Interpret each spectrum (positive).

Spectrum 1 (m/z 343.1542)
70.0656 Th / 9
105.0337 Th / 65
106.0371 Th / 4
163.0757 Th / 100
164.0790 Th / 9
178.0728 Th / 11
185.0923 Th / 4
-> [M+H]+ of C20H22O5; probably Di(propylene glycol) dibenzoate, CC(COCC(C)OC(=O)c1ccccc1)OC(=O)c1ccccc1 or a near isomer. A better scan would help confirm this. Estimated probability 0.84. RT = 1.6 min.
Ranked candidates for C20H22O5 [M+H]+: Di(propylene glycol) dibenzoate, CC(COCC(C)OC(=O)c1ccccc1)OC(=O)c1ccccc1: 43% | 2-(2-benzoyloxypropoxy)propyl benzoate, CC(COC(=O)c1ccccc1)OCC(C)OC(=O)c1ccccc1: 14% | 3-(3-benzoyloxypropoxy)propyl benzoate, O=C(OCCCOCCCOC(=O)c1ccccc1)c1ccccc1: 7% | 2-(1-benzoyloxypropan-2-yloxy)propyl benzoate, CC(COC(=O)c1ccccc1)OC(C)COC(=O)c1ccccc1: 4% | not listed: 32%

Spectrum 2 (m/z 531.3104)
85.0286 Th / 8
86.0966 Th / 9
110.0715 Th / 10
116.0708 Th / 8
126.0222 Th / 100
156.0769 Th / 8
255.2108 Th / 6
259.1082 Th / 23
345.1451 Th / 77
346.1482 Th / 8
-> C26H47N2O7S+; most likely C26H43NO7S as [M+NH4]+. No structure assigned. A better scan would help confirm this. Estimated probability 0.91. RT = 3.3 min

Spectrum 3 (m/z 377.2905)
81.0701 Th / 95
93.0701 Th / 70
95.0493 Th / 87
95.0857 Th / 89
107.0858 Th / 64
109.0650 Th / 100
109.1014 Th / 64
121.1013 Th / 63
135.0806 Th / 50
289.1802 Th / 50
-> C20H41O6+; most likely C20H40O6 as [M+H]+. No structure assigned. A better scan would help confirm this. Estimated probability 0.85. RT = 2.8 min

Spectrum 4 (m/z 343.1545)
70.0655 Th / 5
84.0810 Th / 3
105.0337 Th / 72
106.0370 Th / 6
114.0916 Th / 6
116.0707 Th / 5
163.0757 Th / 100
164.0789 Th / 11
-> [M+H]+ of C20H22O5; probably Di(propylene glycol) dibenzoate, CC(COCC(C)OC(=O)c1ccccc1)OC(=O)c1ccccc1 or a near isomer. A better scan would help confirm this. Estimated probability 0.84. RT = 1.8 min.
Ranked candidates for C20H22O5 [M+H]+: Di(propylene glycol) dibenzoate, CC(COCC(C)OC(=O)c1ccccc1)OC(=O)c1ccccc1: 43% | 2-(2-benzoyloxypropoxy)propyl benzoate, CC(COC(=O)c1ccccc1)OCC(C)OC(=O)c1ccccc1: 14% | 3-(3-benzoyloxypropoxy)propyl benzoate, O=C(OCCCOCCCOC(=O)c1ccccc1)c1ccccc1: 7% | 2-(1-benzoyloxypropan-2-yloxy)propyl benzoate, CC(COC(=O)c1ccccc1)OC(C)COC(=O)c1ccccc1: 4% | not listed: 32%

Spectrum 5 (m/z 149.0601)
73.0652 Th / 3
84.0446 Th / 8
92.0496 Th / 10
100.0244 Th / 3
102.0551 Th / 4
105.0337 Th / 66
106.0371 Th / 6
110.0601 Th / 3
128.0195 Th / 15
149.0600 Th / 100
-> C9H9O2+; most likely C9H8O2 as [M+H]+. No structure assigned. Estimated probability 0.86. RT = 1.9 min.
Ranked candidates for C9H8O2 [M+H]+: Vinyl benzoate, C=COC(=O)c1ccccc1: 15% | not listed: 85%

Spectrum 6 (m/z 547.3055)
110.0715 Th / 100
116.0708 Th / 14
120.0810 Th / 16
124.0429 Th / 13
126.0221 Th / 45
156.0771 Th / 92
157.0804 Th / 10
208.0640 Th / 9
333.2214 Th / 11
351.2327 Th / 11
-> Main product ions: 126.0221 C2H8NO3S+, 124.0429 C3H10NO2S+, 120.0810 C8H10N+, 116.0708 C5H10NO2+. Tentative composition C26H47N2O8S+. RT = 3.0 min

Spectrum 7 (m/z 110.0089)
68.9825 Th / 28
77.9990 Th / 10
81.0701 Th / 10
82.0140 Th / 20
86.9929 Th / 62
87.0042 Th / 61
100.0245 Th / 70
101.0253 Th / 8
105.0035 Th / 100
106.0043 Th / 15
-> Probably not a sample metabolite as such: magnesium adduct ion, MgC3H4NO2+. Estimated probability 0.96. RT = 1.7 min

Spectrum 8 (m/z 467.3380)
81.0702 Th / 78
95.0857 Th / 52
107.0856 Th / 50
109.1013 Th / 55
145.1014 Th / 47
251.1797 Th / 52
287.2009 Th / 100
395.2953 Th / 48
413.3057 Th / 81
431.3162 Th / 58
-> Losses from the precursor: 2 H2O to 431.3162, 3 H2O to 413.3057. Fragments with one fitting formula: 145.1014 C11H13+, 109.1013 C8H13+, 107.0856 C8H11+, 95.0857 C7H11+, 81.0702 C6H9+. RT = 3.6 min

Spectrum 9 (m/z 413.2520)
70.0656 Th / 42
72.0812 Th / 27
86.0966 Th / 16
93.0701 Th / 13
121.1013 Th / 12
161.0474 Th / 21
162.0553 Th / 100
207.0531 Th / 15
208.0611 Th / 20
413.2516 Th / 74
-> Fragments with one fitting formula: 93.0701 C7H9+, 86.0966 C5H12N+, 72.0812 C4H10N+, 70.0656 C4H8N+. Possible markers: 86.0966 (leucine or isoleucine immonium), 70.0656 (proline immonium). RT = 2.6 min

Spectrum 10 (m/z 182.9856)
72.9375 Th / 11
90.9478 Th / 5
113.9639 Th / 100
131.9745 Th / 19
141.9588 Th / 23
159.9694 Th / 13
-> Likely inorganic or metal-containing ion. Estimated probability 0.80. RT = 2.0 min

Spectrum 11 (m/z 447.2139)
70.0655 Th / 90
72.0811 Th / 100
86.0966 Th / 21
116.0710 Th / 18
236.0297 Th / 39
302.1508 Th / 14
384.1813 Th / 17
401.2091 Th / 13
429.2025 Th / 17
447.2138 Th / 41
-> Losses from the precursor: H2O to 429.2025, CH2O2 to 401.2091. Tentative composition C23H31N2O7+. A better scan would help confirm this. Estimated probability 0.75. RT = 2.3 min

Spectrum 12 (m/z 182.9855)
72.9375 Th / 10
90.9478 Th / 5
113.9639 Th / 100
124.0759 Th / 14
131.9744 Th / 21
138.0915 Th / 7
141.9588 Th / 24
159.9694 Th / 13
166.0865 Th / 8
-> Likely inorganic or metal-containing ion. Estimated probability 0.80. RT = 1.7 min

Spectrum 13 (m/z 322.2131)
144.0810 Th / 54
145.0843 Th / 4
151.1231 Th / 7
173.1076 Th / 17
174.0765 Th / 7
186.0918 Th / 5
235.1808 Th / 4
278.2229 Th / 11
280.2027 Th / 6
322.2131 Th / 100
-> Losses from the precursor: C2H2O to 280.2027, CO2 to 278.2229. Tentative composition C17H28N3O3+. Estimated probability 0.66. RT = 1.6 min

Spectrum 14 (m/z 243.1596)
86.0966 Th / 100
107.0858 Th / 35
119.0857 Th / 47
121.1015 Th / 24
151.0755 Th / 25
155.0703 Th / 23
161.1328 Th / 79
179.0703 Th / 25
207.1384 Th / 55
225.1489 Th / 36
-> Losses from the precursor: H2O to 225.1489, 2 H2O to 207.1384. Fragments with one fitting formula: 155.0703 C8H11O3+, 107.0858 C8H11+, 86.0966 C5H12N+. Possible markers: 86.0966 (leucine or isoleucine immonium). RT = 1.7 min

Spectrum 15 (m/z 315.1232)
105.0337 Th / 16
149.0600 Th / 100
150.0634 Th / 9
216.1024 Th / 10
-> Fragment formulas: 149.0600 C9H9O2+, 105.0337 C7H5O+. Likely Diethylene glycol dibenzoate, O=C(OCCOCCOC(=O)c1ccccc1)c1ccccc1 (C18H18O5, [M+H]+). Estimated probability 0.83. RT = 1.6 min.
Ranked candidates for C18H18O5 [M+H]+: Diethylene glycol dibenzoate, O=C(OCCOCCOC(=O)c1ccccc1)c1ccccc1: 83% | not listed: 17%

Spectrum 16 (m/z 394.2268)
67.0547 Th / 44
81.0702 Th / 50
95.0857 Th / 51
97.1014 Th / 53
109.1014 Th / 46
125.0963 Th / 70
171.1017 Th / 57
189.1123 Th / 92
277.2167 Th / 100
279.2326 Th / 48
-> The ion is C18H36NO6S+. A better scan would help confirm this. Estimated probability 0.95. RT = 3.6 min

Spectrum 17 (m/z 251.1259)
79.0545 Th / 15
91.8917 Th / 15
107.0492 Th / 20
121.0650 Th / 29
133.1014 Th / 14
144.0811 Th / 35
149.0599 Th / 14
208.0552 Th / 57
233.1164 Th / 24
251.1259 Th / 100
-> Losses from the precursor: H2O to 233.1164. The ion is C12H20NaO4+. A better scan would help confirm this. Estimated probability 0.92. RT = 2.3 min

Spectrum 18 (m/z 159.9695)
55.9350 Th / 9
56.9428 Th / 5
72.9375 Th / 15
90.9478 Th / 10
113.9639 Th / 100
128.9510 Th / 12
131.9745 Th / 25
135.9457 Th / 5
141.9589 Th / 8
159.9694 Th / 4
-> Likely inorganic or metal-containing ion. Estimated probability 0.80. RT = 1.7 min

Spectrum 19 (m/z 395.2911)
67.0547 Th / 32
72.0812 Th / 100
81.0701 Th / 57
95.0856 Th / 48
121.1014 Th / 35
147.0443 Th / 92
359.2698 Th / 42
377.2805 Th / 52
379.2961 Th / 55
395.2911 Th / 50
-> Losses from the precursor: H2O to 377.2805, 2 H2O to 359.2698. Peaks explained: 147.0443 C9H7O2+, 72.0812 C4H10N+. C22H39N2O4+; most likely C22H38N2O4 as [M+H]+. No structure assigned. Estimated probability 0.88. RT = 3.0 min

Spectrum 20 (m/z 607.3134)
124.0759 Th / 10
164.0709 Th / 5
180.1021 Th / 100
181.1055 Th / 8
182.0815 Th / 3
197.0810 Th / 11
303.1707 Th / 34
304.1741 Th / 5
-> Fragment formulas: 303.1707 C17H23N2O3+, 180.1021 C10H14NO2+. Tentative composition C33H43N4O7+. Class: Tetrapyrroles and derivatives. Estimated probability 0.82. RT = 3.5 min

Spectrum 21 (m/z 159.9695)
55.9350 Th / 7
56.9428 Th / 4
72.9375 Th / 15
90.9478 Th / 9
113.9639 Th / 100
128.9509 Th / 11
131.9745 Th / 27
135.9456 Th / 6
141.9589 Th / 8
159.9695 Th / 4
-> Likely inorganic or metal-containing ion. Estimated probability 0.80. RT = 1.5 min

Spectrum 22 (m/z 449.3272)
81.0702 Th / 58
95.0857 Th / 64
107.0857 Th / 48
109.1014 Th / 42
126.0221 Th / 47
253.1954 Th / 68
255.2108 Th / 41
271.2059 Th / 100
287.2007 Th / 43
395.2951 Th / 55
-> Losses from the precursor: 3 H2O to 395.2951. Fragments with one fitting formula: 109.1014 C8H13+, 107.0857 C8H11+, 95.0857 C7H11+, 81.0702 C6H9+. RT = 3.3 min

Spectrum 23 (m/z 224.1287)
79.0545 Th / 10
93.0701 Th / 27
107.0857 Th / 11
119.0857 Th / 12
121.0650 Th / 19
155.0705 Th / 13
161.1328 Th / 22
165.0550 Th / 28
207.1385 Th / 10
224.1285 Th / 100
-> Losses from the precursor: C3H9N to 165.0550. Fragments: 165.0550 C9H9O3+, 121.0650 C8H9O+, 93.0701 C7H9+. Tentative composition C12H18NO3+. Estimated probability 0.83. RT = 2.0 min

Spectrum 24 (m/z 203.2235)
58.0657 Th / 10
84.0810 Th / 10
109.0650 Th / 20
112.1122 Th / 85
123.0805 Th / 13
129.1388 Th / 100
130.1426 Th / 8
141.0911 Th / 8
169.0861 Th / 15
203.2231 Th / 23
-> Peaks explained: 129.1388 C7H17N2+, 58.0657 C3H8N+. [M+H]+ of C10H26N4; probably Spermine, NCCCNCCCCNCCCN or a near isomer. Some main peaks are unassigned, so the spectrum may be mixed. RT = 1.5 min

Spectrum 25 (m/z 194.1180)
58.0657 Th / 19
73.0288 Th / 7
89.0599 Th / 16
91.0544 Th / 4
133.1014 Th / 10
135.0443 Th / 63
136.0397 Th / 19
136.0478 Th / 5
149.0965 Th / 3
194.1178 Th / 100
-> Losses from the precursor: C3H9N to 135.0443. Assigned ions: 136.0397 C7H6NO2+, 135.0443 C8H7O2+, 133.1014 C10H13+, 58.0657 C3H8N+. Tentative composition C11H16NO2+. Estimated probability 0.66. RT = 1.9 min.
Ranked candidates for C11H16NO2 [M]+: (3-carboxyphenyl)methyl-trimethylazanium, C[N+](C)(C)Cc1cccc(C(=O)O)c1: 35% | (4-carboxyphenyl)methyl-trimethylazanium, C[N+](C)(C)Cc1ccc(C(=O)O)cc1: 5% | not listed: 60%

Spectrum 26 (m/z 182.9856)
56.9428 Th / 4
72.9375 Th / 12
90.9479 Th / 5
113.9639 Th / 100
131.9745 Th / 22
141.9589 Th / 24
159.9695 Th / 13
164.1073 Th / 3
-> Likely inorganic or metal-containing ion. Estimated probability 0.80. RT = 2.2 min

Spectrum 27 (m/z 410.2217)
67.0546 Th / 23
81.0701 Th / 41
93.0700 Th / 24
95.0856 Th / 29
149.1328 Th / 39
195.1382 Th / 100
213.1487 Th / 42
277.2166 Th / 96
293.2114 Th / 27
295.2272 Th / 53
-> Tentative composition C18H36NO7S+. A better scan would help confirm this. Estimated probability 0.86. RT = 3.4 min

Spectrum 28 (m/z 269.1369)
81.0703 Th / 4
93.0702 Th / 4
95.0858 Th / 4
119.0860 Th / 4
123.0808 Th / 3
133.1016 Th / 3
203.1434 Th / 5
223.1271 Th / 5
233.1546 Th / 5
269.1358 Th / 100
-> Tentative composition C12H22NaO5+. Another ion of the same compound would help confirm this. Estimated probability 0.61. RT = 2.3 min

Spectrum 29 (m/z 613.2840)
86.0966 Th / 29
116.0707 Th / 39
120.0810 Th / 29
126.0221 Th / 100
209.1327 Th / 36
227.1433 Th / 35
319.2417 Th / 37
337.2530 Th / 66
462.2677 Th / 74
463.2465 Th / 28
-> Assigned ions: 126.0221 C2H8NO3S+, 116.0707 C5H10NO2+. Tentatively 3-Sulfocholyltaurine, CC(CCC(=O)NCCS(=O)(=O)O)C1CCC2C3C(O)CC4CC(OS(=O)(=O)O)CCC4(C)C3CC(O)C12C or a related isomer (C26H45NO10S2, [M+NH4]+). Estimated probability 0.51. RT = 3.4 min

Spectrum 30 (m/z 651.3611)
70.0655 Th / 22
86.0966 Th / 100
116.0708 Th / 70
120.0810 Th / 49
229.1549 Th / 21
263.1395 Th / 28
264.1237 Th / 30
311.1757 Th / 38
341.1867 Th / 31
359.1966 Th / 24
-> Fragments with one fitting formula: 120.0810 C8H10N+, 116.0708 C5H10NO2+, 86.0966 C5H12N+, 70.0655 C4H8N+. Possible markers: 120.0810 (phenylalanine immonium), 86.0966 (leucine or isoleucine immonium), 70.0655 (proline immonium). Tentative formulas, best first: C32H51N4O10+, score 0.31. RT = 3.2 min

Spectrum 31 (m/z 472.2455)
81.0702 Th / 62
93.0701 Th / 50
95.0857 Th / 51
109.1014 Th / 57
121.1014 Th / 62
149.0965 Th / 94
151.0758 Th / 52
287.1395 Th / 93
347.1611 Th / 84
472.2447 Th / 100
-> Fragments with one fitting formula: 151.0758 C9H11O2+, 149.0965 C10H13O+, 109.1014 C8H13+, 95.0857 C7H11+, 93.0701 C7H9+, 81.0702 C6H9+. Tentative formulas, best first: C25H34N3O6+, score 0.11. RT = 3.4 min

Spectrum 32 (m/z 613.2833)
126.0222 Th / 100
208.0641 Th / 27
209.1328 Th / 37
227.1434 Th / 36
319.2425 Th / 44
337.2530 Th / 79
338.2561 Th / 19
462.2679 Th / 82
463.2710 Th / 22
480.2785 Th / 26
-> Assigned ions: 227.1434 C16H19O+, 208.0641 C7H14NO4S+, 126.0222 C2H8NO3S+. Tentatively 3-Sulfocholyltaurine, CC(CCC(=O)NCCS(=O)(=O)O)C1CCC2C3C(O)CC4CC(OS(=O)(=O)O)CCC4(C)C3CC(O)C12C or a related isomer (C26H45NO10S2, [M+NH4]+). Class: Steroids and steroid derivatives. Estimated probability 0.52. RT = 3.2 min.
Ranked candidates for C26H45NO10S2 [M+NH4]+: 3-Sulfocholyltaurine, CC(CCC(=O)NCCS(=O)(=O)O)C1CCC2C3C(O)CC4CC(OS(=O)(=O)O)CCC4(C)C3CC(O)C12C: 36% | CC(CCC(=O)NCCS(=O)(=O)O)C1CCC2C3C(OS(=O)(=O)O)CC4CC(O)CCC4(C)C3CC(O)C12C: 10% | not listed: 54%

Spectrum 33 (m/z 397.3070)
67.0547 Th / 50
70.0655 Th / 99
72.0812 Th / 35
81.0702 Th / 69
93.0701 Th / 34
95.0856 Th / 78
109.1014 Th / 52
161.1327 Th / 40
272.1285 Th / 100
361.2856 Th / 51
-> Losses from the precursor: 2 H2O to 361.2856. Assigned ions: 95.0856 C7H11+, 70.0655 C4H8N+. C22H41N2O4+; most likely C22H40N2O4 as [M+H]+. No structure assigned. Estimated probability 0.71. RT = 3.6 min

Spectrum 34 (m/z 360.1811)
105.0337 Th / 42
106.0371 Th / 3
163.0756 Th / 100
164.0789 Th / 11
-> Assigned ions: 163.0756 C10H11O2+, 105.0337 C7H5O+. Tentatively Di(propylene glycol) dibenzoate, CC(COCC(C)OC(=O)c1ccccc1)OC(=O)c1ccccc1 (C20H22O5, [M+NH4]+). Class: Benzene and substituted derivatives. Estimated probability 0.63. RT = 1.7 min.
Ranked candidates for C20H22O5 [M+NH4]+: Di(propylene glycol) dibenzoate, CC(COCC(C)OC(=O)c1ccccc1)OC(=O)c1ccccc1: 63% | 2-(2-benzoyloxypropoxy)propyl benzoate, CC(COC(=O)c1ccccc1)OCC(C)OC(=O)c1ccccc1: 14% | 2-(1-benzoyloxypropan-2-yloxy)propyl benzoate, CC(COC(=O)c1ccccc1)OC(C)COC(=O)c1ccccc1: 6% | 3-(3-benzoyloxypropoxy)propyl benzoate, O=C(OCCCOCCCOC(=O)c1ccccc1)c1ccccc1: 4% | not listed: 13%

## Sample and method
Source: Mus musculus
MS platform: Q Exactive
Preparation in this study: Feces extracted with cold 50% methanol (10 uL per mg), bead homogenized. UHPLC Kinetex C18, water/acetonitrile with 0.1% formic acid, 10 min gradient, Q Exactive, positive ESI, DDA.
Method: C18 positive mode DDA Q Exactive
Material: feces
Data set: Maternal Infant Mouse Antibiotics
